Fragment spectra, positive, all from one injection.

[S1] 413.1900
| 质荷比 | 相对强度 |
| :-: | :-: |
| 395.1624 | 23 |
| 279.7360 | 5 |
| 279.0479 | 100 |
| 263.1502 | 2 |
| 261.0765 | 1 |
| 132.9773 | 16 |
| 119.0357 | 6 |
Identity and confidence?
Tentative composition C22H30NaO6+. This scan alone may not settle the call. Much of the strong signal is not assigned to this ion. It comes off at 753 s.

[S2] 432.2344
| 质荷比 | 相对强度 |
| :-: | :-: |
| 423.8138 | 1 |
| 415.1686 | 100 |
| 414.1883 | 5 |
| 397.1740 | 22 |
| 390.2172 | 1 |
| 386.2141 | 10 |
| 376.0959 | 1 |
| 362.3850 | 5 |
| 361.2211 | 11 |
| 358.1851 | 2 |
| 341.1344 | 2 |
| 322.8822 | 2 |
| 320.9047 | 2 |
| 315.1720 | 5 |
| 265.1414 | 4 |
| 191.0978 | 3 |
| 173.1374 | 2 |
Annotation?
Ion formula C24H34NO6+; adduct and structure open. This scan alone may not settle the call. Much of the strong signal is not assigned to this ion. It comes off at 759 s.

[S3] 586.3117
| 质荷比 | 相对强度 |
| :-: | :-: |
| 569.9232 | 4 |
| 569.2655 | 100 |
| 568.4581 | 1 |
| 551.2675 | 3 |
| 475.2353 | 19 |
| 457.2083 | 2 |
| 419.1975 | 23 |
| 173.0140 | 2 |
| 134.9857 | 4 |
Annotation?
Ion formula C36H44NO6+; adduct and structure open. This scan alone may not settle the call. Much of the strong signal is not assigned to this ion. It comes off at 759 s.

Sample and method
Source: Homo sapiens
Acquired on: LTQ Orbitrap Velos
Preparation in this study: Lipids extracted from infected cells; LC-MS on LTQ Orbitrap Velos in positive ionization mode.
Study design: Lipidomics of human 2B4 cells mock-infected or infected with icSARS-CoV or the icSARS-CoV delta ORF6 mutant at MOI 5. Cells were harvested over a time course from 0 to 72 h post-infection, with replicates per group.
Run details: method: lipidomics, positive ionization, LTQ Orbitrap Velos; treatment: icSARS-CoV infection; strain: 2B4; material: cells; time: 24 h post-infection; dose: MOI 5
Study: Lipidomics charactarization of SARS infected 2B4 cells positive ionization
Keywords: proteomics
